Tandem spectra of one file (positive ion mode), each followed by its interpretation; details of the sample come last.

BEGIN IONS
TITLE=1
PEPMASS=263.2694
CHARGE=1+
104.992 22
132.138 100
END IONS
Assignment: Best ion formula, uncertain: C14H35N2O2+. Elutes at 1243 s.

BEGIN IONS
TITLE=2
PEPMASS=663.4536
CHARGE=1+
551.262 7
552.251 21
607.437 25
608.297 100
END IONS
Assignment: The ion is C42H64O4P+. This scan alone may not settle the call. Much of the strong signal is not assigned to this ion. Elutes at 1254 s.

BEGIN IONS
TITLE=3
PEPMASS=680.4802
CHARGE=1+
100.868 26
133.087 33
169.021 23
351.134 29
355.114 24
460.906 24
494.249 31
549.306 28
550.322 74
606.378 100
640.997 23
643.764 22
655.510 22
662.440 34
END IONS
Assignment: Best ion formula, uncertain: C42H67NO4P+. This ion alone may not settle the call. Elutes at 1260 s.

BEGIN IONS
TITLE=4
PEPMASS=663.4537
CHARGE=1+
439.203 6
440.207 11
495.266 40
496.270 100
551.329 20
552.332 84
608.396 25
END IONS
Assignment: Fragment formulas: 551.329 C34H48O4P+, 495.266 C30H40O4P+, 439.203 C26H32O4P+. [M+H]+ of C42H63O4P, probably Tris(2,4-di-tert-butylphenyl)phosphate, CC(C)(C)c1ccc(OP(=O)(Oc2ccc(C(C)(C)C)cc2C(C)(C)C)Oc2ccc(C(C)(C)C)cc2C(C)(C)C)c(C(C)(C)C)c1. Likely class: Organic phosphoric acids and derivatives. Elutes at 1263 s.
Ranked candidates for C42H63O4P [M+H]+: 82% Tris(2,4-di-tert-butylphenyl)phosphate, CC(C)(C)c1ccc(OP(=O)(Oc2ccc(C(C)(C)C)cc2C(C)(C)C)Oc2ccc(C(C)(C)C)cc2C(C)(C)C)c(C(C)(C)C)c1; 18% none of these

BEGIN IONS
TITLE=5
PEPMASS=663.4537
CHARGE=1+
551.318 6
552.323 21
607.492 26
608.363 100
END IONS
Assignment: The ion is C42H64O4P+. This scan alone may not settle the call. Much of the strong signal is not assigned to this ion. Elutes at 1263 s.

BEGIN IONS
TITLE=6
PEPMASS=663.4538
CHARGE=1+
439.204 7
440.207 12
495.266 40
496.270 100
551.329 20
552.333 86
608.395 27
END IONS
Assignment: Assigned ions: 551.329 C34H48O4P+, 495.266 C30H40O4P+. [M+H]+ of C42H63O4P, probably Tris(2,4-di-tert-butylphenyl)phosphate, CC(C)(C)c1ccc(OP(=O)(Oc2ccc(C(C)(C)C)cc2C(C)(C)C)Oc2ccc(C(C)(C)C)cc2C(C)(C)C)c(C(C)(C)C)c1. Likely class: Organic phosphoric acids and derivatives. Elutes at 1272 s.
Ranked candidates for C42H63O4P [M+H]+: 82% Tris(2,4-di-tert-butylphenyl)phosphate, CC(C)(C)c1ccc(OP(=O)(Oc2ccc(C(C)(C)C)cc2C(C)(C)C)Oc2ccc(C(C)(C)C)cc2C(C)(C)C)c(C(C)(C)C)c1; 18% none of these

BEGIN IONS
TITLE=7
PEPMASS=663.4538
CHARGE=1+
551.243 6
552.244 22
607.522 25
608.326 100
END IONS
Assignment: The ion is C42H64O4P+. This scan alone may not settle the call. Much of the strong signal is not assigned to this ion. Elutes at 1272 s.

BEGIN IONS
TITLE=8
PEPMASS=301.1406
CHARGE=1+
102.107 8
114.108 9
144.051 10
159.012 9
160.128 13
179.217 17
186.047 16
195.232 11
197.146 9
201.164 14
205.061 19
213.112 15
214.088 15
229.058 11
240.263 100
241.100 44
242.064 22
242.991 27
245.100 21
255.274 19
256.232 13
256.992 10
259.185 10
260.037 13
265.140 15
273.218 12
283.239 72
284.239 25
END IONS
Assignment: The ion is C16H22NaO4+. This ion alone may not settle the call. Much of the strong signal is not assigned to this ion. Elutes at 1277 s.

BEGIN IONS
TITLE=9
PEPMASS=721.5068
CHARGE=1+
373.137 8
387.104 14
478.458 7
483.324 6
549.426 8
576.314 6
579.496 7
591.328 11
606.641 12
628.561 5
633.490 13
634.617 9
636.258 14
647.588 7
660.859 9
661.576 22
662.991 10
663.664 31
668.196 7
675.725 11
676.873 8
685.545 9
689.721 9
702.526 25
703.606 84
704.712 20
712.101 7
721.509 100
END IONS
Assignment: Best ion formula, uncertain: C38H73O12+. This scan alone may not settle the call. Much of the strong signal is not assigned to this ion. Elutes at 1281 s.

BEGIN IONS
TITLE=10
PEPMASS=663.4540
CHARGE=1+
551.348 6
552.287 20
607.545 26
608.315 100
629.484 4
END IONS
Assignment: The ion is C42H64O4P+. This scan alone may not settle the call. Much of the strong signal is not assigned to this ion. Elutes at 1282 s.

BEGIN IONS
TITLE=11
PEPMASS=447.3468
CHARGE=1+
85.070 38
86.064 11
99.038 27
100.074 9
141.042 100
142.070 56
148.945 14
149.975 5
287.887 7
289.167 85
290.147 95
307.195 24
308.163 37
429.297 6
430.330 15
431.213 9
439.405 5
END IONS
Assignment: Best ion formula, uncertain: C28H47O4+. Much of the strong signal is not assigned to this ion. Elutes at 1289 s.

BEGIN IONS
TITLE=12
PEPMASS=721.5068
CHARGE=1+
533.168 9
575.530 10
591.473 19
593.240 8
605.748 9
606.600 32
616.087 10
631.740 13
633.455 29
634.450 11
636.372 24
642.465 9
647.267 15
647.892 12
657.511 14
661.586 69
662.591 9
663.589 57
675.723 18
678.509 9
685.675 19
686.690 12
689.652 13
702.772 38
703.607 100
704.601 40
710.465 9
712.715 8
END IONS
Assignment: Best ion formula, uncertain: C38H73O12+. This scan alone may not settle the call. Much of the strong signal is not assigned to this ion. Elutes at 1291 s.

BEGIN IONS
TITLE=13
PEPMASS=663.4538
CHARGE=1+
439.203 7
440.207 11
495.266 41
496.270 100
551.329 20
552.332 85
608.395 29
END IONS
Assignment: Fragments: 551.329 C34H48O4P+, 495.266 C30H40O4P+, 439.203 C26H32O4P+. [M+H]+ of C42H63O4P, probably Tris(2,4-di-tert-butylphenyl)phosphate, CC(C)(C)c1ccc(OP(=O)(Oc2ccc(C(C)(C)C)cc2C(C)(C)C)Oc2ccc(C(C)(C)C)cc2C(C)(C)C)c(C(C)(C)C)c1. Elutes at 1292 s.
Ranked candidates for C42H63O4P [M+H]+: 82% Tris(2,4-di-tert-butylphenyl)phosphate, CC(C)(C)c1ccc(OP(=O)(Oc2ccc(C(C)(C)C)cc2C(C)(C)C)Oc2ccc(C(C)(C)C)cc2C(C)(C)C)c(C(C)(C)C)c1; 18% none of these

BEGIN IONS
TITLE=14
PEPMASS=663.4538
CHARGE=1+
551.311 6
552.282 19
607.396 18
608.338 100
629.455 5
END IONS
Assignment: Losses from the precursor: C4H8 to 607.396. The ion is C42H64O4P+. This scan alone may not settle the call. Much of the strong signal is not assigned to this ion. Elutes at 1292 s.

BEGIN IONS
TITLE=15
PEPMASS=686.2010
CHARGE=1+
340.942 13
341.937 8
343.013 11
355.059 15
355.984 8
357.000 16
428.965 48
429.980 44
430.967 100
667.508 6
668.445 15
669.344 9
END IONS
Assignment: Reads as siloxane background ion. This scan alone may not settle the call. Elutes at 1293 s.

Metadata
MS platform: LTQ Velos ETD
Method: LC-MS/MS lipidomics positive mode
Run type: blank
Project: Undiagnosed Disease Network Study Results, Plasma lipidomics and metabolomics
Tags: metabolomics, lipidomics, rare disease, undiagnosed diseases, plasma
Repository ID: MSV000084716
